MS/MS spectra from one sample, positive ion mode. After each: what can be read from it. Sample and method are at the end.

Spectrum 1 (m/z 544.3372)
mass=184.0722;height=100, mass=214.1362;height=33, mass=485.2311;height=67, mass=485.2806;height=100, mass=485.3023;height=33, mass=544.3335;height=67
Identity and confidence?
Best ion formula, uncertain: C28H51NO7P+. RT = 1.9 min.
Peak assignments: 184.0722 = C5H15NO4P+; 485.3023 = C26H46O6P+ (C2H5NO lost); 544.3335 = precursor

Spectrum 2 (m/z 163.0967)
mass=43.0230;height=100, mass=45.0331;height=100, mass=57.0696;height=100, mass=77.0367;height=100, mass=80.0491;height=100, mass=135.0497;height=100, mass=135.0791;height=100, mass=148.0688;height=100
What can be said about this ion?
Best ion formula, uncertain: C8H11N4+. A better scan would help confirm this. RT = 1.9 min.
Peak assignments: 57.0696 = C4H9+ (C4H2N4 lost); 80.0491 = C5H6N+ (C3H5N3 lost)

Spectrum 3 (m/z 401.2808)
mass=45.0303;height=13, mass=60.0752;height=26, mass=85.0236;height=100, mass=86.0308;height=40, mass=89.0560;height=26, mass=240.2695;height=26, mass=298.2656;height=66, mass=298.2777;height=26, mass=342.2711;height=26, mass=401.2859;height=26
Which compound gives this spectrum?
No formula scored well. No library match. The spectrum may be mixed. RT = 1.9 min

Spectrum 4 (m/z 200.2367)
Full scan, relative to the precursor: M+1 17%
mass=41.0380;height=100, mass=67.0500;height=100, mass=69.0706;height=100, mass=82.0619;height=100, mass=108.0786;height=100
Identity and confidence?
Best ion formula, uncertain: C13H30N+. Much of the strong signal is not assigned to this ion. RT = 1.9 min

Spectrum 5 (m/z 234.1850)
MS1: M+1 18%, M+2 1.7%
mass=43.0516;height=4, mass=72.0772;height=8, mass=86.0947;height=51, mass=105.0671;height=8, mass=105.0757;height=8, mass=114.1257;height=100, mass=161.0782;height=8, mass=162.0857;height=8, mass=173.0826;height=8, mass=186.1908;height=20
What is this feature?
Best ion formula, uncertain: C15H24NO+. The call may need more than this one scan. Much of the strong signal is not assigned to this ion. RT = 1.9 min

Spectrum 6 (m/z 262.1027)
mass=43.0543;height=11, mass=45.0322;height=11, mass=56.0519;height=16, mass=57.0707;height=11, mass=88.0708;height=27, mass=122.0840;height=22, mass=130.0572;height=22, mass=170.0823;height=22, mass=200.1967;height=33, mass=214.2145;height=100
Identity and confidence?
By mass alone: 57.0707 C4H9+, 45.0322 C2H5O+, 43.0543 C3H7+. No formula scored well. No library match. The spectrum may be mixed. RT = 1.9 min

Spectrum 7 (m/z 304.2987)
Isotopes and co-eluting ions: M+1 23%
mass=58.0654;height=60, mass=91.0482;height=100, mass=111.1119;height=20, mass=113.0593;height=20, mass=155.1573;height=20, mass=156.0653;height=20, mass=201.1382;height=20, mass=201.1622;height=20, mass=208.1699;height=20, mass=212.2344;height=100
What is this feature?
Best ion formula, uncertain: C21H38N+. Much of the strong signal is not assigned to this ion. RT = 1.9 min

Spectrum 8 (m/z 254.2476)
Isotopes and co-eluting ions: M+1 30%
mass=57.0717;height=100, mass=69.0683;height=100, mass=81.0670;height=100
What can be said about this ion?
Best ion formula, uncertain: C16H32NO+. A better scan would help confirm this. RT = 2.0 min

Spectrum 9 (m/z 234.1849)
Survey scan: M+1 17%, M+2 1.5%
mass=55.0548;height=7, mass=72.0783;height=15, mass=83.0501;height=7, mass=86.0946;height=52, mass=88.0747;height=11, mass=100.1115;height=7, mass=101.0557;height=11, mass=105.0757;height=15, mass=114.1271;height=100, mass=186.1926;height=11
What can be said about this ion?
By mass alone: 114.1271 C7H16N+, 100.1115 C6H14N+, 88.0747 C4H10NO+, 83.0501 C5H7O+, 55.0548 C4H7+. No formula scored well. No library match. RT = 2.0 min

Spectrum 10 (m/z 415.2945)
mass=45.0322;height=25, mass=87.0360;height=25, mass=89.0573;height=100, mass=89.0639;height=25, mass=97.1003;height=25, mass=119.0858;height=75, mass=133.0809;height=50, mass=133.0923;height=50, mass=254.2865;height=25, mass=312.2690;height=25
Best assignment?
By mass alone: 119.0858 C9H11+, 97.1003 C7H13+, 45.0322 C2H5O+. No formula scored well. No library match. The spectrum may be mixed. RT = 2.0 min

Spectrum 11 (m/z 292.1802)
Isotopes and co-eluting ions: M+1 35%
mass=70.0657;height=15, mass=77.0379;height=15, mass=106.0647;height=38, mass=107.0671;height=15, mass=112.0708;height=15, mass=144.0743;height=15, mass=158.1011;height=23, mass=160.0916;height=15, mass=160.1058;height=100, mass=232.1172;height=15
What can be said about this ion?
Best ion formula, uncertain: C19H22N3+. A better scan would help confirm this. Much of the strong signal is not assigned to this ion. RT = 2.0 min

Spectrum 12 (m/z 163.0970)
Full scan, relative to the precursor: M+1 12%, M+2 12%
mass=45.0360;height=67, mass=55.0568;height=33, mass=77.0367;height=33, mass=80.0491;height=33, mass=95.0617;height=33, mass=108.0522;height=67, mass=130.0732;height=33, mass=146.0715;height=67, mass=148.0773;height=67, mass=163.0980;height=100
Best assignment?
Best ion formula, uncertain: C8H11N4+. A better scan would help confirm this. Much of the strong signal is not assigned to this ion. RT = 2.0 min

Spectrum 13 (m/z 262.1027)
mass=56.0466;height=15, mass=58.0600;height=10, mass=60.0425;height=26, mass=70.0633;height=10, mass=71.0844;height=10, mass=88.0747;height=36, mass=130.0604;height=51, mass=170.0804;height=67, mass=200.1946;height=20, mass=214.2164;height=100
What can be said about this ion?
Precursor loses C5H8O4 to 130.0604. By mass alone: 88.0747 C4H10NO+, 71.0844 C5H11+. No formula scored well. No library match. The spectrum may be mixed. RT = 2.0 min

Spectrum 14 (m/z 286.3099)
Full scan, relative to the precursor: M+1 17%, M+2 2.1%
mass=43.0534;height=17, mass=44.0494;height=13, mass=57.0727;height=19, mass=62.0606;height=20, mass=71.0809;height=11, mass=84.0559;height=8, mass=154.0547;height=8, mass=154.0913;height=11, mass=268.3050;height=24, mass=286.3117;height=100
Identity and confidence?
Best ion formula, uncertain: C18H40NO+. RT = 2.0 min

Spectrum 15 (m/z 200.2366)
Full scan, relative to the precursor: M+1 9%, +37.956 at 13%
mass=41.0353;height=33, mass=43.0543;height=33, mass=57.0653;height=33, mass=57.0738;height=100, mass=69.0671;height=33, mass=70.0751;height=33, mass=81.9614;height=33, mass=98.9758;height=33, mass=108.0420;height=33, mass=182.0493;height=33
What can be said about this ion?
Best ion formula, uncertain: C13H30N+. Much of the strong signal is not assigned to this ion. RT = 2.0 min

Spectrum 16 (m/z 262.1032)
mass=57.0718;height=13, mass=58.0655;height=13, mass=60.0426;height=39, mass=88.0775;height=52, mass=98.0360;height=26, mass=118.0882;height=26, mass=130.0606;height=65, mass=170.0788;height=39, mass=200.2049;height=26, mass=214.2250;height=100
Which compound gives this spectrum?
Precursor loses C5H8O4 to 130.0606. By mass alone: 58.0655 C3H8N+. No formula scored well. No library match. The spectrum may be mixed. RT = 2.0 min

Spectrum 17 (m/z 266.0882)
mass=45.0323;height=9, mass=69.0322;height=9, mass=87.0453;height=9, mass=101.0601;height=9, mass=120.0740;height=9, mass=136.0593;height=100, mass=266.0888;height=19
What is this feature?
By mass alone: 87.0453 C4H7O2+, 45.0323 C2H5O+. No formula scored well. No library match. The spectrum may be mixed. RT = 2.0 min

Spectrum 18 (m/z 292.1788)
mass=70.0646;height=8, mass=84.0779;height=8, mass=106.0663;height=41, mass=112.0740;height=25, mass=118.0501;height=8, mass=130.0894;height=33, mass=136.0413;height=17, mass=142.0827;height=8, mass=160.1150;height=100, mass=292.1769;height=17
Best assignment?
Best ion formula, uncertain: C19H22N3+. A better scan would help confirm this. Much of the strong signal is not assigned to this ion. The spectrum may be mixed. RT = 2.0 min

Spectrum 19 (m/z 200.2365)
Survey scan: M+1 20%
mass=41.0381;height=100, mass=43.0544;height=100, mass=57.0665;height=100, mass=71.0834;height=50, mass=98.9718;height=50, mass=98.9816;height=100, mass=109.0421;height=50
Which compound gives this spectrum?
Best ion formula, uncertain: C13H30N+. A better scan would help confirm this. Much of the strong signal is not assigned to this ion. RT = 2.0 min

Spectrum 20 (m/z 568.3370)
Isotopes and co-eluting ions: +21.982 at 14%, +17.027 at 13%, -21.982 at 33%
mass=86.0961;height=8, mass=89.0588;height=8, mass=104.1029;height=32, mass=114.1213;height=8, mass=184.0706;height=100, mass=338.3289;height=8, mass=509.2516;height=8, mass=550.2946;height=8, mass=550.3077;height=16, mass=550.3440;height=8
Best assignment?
Composition C30H51NO7P+; not identified further. A better scan would help confirm this. RT = 2.0 min

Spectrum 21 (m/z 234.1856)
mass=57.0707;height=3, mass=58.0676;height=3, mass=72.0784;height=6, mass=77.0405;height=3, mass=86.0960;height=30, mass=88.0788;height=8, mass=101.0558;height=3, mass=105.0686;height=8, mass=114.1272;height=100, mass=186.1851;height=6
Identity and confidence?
Ranked ion formulas (unconfirmed): C15H24NO+ 0.82. If right, neutral C15H23NO, [M+H]+. Assuming C15H24NO+: main product ions: 114.1272 C7H16N+, 105.0686 C8H9+, 86.0960 C5H12N+. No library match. RT = 2.0 min

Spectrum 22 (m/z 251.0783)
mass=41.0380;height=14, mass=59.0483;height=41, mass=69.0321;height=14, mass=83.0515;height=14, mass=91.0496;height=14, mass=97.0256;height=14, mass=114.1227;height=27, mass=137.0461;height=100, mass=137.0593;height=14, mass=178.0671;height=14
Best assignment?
C10H11N4O4+; most likely C10H10N4O4 as [M+H]+. No structure assigned. A better scan would help confirm this. The spectrum may be mixed. RT = 2.0 min.
Ranked candidates for C10H10N4O4 [M+H]+: O=c1[nH]cnc2c1ncn2C1OC(CO)=CC1O (0.07); O=c1[nH]cnc2c1ncn2C1C=C(O)C(CO)O1 (in silico) (0.03); none of these (0.90)
Peak assignments: 41.0380 = C3H5+; 59.0483 = C3H7O+ (C7H4N4O3 lost); 91.0496 = C2H7N2O2+ (C8H4N2O2 lost); 137.0461 = C5H5N4O+ (C5H6O3 lost); 137.0593 = C8H9O2+ (C2H2N4O2 lost)

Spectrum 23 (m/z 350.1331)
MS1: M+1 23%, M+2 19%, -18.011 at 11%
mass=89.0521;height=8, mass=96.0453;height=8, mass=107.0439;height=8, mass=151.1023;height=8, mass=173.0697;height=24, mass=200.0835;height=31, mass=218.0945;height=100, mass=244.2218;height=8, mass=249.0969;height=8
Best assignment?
By mass alone: 96.0453 C5H6NO+. Ranked ion formulas (unconfirmed): C16H20N3O6+ 0.44. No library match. RT = 2.0 min

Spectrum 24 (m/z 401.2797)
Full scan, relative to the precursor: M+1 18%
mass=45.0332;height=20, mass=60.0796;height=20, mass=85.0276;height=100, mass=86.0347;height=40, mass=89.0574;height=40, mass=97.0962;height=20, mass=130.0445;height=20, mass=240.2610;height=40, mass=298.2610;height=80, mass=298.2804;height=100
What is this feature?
By mass alone: 60.0796 C3H10N+, 45.0332 C2H5O+. No formula scored well. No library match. RT = 2.0 min

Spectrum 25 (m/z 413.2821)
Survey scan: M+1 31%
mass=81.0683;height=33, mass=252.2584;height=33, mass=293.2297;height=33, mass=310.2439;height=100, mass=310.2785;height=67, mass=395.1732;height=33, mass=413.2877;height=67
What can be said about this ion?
Best ion formula, uncertain: C20H44O6P+. The selected precursor is its M+2 isotope peak. RT = 2.0 min

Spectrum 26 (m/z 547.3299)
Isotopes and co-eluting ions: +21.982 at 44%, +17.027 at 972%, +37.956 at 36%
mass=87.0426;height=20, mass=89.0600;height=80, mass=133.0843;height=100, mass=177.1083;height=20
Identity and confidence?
[M+H]+ of C24H50O13, probably dodecaethylene glycol, OCCOCCOCCOCCOCCOCCOCCOCCOCCOCCOCCOCCO. Class: Organooxygen compounds. RT = 2.0 min.
Ranked candidates for C24H50O13 [M+H]+: dodecaethylene glycol, OCCOCCOCCOCCOCCOCCOCCOCCOCCOCCOCCOCCO (0.84); none of these (0.16)
Peak assignments: 87.0426 = C4H7O2+; 89.0600 = C4H9O2+ from *CCOCCO; 133.0843 = C6H13O3+ from *CCOCCOCCO

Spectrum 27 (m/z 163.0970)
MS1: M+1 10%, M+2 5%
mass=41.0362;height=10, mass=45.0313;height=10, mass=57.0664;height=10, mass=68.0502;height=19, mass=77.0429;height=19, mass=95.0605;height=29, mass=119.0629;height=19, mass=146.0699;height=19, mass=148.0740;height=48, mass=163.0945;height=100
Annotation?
Precursor loses NH3 to 146.0699. Ranked ion formulas (unconfirmed): C8H11N4+ 0.83. Assuming C8H11N4+: assigned ions: 146.0699 C8H8N3+, 95.0605 C5H7N2+, 68.0502 C4H6N+. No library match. RT = 2.1 min

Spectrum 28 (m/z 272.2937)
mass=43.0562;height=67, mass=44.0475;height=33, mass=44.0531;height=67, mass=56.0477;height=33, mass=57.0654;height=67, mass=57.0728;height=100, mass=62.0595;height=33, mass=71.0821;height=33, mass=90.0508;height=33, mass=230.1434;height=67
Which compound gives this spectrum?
Best ion formula, uncertain: C17H38NO+. A better scan would help confirm this. Much of the strong signal is not assigned to this ion. RT = 2.1 min

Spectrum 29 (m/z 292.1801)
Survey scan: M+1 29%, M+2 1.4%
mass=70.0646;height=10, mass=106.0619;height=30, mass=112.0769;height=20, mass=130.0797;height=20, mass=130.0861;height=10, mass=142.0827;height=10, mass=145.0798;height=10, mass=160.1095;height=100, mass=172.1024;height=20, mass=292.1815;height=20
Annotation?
Best ion formula, uncertain: C19H22N3+. A better scan would help confirm this. Much of the strong signal is not assigned to this ion. RT = 2.1 min

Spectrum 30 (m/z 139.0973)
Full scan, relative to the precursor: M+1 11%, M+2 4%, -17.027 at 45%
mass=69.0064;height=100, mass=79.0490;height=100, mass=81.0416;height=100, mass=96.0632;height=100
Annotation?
Best ion formula, uncertain: C6H11N4+. Possibly formed in the source. Much of the strong signal is not assigned to this ion. RT = 2.1 min

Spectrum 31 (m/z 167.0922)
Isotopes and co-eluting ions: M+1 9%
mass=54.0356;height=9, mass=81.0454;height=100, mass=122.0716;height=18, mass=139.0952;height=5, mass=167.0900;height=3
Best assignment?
[M+H]+ of C7H10N4O; best candidate, uncertain: 4-amino-5-formamidomethyl-2-methylpyrimidine, Cc1ncc(CNC=O)c(N)n1. Class: Diazines. RT = 2.1 min.
Ranked candidates for C7H10N4O [M+H]+: 4-amino-5-formamidomethyl-2-methylpyrimidine, Cc1ncc(CNC=O)c(N)n1 (0.66); none of these (0.34)
Peak assignments: 81.0454 = C4H5N2+ (C3H6N2O lost); 122.0716 = C6H8N3+ (CH3NO lost)

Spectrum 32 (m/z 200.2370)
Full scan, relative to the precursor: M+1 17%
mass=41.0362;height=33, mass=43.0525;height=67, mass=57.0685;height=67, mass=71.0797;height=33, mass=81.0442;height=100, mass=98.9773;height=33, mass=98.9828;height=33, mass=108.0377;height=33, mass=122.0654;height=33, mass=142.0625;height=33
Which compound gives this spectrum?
Best ion formula, uncertain: C13H30N+. Much of the strong signal is not assigned to this ion. RT = 2.1 min

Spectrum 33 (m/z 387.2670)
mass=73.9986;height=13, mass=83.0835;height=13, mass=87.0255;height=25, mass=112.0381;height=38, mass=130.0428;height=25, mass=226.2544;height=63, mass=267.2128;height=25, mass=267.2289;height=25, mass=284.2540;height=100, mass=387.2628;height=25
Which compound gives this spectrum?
Ranked ion formulas (unconfirmed): C20H39N2O3S+ 0.24. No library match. RT = 2.1 min

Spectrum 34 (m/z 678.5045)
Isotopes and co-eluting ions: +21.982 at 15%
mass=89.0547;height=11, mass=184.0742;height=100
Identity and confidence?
Probably PC 28:0, C36H72NO8P, as [M+H]+. A better scan would help confirm this. RT = 2.1 min

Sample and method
Organism: Homo sapiens
MS platform: ABI Sciex 6600 TripleTOF
Material: Cultured cells
Strain: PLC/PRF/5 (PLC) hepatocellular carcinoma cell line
Genotype: circLARP2 knockout
Sample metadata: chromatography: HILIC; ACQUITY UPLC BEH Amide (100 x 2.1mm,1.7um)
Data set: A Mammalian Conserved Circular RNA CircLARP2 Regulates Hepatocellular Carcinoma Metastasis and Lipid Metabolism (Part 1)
